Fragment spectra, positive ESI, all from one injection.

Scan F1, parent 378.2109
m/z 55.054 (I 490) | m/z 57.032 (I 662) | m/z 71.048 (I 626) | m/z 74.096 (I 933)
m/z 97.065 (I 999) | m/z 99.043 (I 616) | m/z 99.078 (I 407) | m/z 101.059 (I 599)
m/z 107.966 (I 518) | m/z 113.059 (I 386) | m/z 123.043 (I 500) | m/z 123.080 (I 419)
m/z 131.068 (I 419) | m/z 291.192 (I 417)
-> Small ions: 74.096 C4H12N+, 55.054 C4H7+. Retention time: 765 s.

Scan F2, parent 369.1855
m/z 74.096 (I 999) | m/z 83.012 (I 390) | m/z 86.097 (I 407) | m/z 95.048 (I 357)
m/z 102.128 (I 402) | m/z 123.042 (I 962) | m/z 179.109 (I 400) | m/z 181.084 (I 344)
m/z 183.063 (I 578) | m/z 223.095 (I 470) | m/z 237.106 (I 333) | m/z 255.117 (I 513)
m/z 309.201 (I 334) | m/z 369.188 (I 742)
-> Small ions: 102.128 C6H16N+, 86.097 C5H12N+, 83.012 C4H3O2+, 74.096 C4H12N+. Retention time: 766 s.

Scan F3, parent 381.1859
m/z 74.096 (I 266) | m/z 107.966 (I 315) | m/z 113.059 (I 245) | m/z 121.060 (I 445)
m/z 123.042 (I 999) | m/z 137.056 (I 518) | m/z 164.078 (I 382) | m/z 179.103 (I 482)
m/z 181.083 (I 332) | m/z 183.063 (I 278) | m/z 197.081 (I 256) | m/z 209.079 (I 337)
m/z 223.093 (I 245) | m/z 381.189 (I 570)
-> Small ions: 74.096 C4H12N+. Retention time: 773 s.

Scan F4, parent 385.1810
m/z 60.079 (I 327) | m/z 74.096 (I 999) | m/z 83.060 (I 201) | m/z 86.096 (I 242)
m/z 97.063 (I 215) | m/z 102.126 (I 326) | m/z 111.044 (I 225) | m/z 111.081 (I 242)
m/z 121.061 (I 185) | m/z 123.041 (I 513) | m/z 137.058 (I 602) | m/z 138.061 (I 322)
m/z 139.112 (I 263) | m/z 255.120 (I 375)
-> Small ions: 139.112 C9H15O+, 86.096 C5H12N+, 83.060 C4H7N2+, 74.096 C4H12N+. Retention time: 766 s.

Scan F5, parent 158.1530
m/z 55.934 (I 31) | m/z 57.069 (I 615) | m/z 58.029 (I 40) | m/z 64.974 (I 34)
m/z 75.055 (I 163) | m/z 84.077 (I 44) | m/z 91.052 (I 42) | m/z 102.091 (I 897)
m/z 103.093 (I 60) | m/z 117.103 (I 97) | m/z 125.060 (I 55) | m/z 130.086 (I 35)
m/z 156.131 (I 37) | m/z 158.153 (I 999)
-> Mass differences fit C4H8 to 102.091. Small ions: 57.069 C4H9+. Retention time: 779 s.

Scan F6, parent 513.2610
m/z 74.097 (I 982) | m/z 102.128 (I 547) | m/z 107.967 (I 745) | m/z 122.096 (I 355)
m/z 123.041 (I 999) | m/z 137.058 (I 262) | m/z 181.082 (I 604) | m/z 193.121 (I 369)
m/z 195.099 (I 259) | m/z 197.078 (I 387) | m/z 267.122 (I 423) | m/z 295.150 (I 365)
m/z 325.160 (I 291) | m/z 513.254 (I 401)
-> Small ions: 122.096 C8H12N+, 102.128 C6H16N+, 74.097 C4H12N+. Retention time: 775 s.

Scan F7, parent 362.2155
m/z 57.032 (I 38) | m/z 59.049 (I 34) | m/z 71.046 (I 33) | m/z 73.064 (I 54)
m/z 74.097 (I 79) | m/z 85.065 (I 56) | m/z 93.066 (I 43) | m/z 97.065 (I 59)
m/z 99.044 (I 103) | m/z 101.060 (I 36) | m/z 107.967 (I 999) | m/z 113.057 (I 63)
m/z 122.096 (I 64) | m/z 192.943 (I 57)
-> Small ions: 122.096 C8H12N+, 97.065 C6H9O+, 74.097 C4H12N+. Ranked ion formulas (unconfirmed): C21H32NO2S+, score 0.29. Retention time: 768 s.

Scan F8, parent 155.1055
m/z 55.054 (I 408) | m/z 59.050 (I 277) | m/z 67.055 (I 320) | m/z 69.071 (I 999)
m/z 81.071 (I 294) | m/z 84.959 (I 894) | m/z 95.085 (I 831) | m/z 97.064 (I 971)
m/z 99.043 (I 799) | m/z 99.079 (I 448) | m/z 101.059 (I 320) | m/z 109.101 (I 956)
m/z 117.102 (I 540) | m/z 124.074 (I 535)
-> Mass differences fit C4H8 to 99.043. Small ions: 109.101 C8H13+, 95.085 C7H11+, 81.071 C6H9+, 69.071 C5H9+, 67.055 C5H7+, 59.050 C3H7O+, 55.054 C4H7+. Retention time: 770 s.

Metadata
Source given for the study: Homo sapiens
Instrument: 6545 Q-TOF LC/MS
Preparation in this study: 5 million A549 cells extracted with cold methanol/water, lyophilized, redissolved in acetonitrile/water; Agilent 1290 UHPLC with Poroshell 120 SB-C18 column, Agilent 6545 Q-TOF.
Project: Metabolomics Workbench ST001610 - GNPS Control (DMSO 0.1%; v/v) and 10 uM DRB18 treated A549 lung cancer cells in vitro for 48 hours
Keywords: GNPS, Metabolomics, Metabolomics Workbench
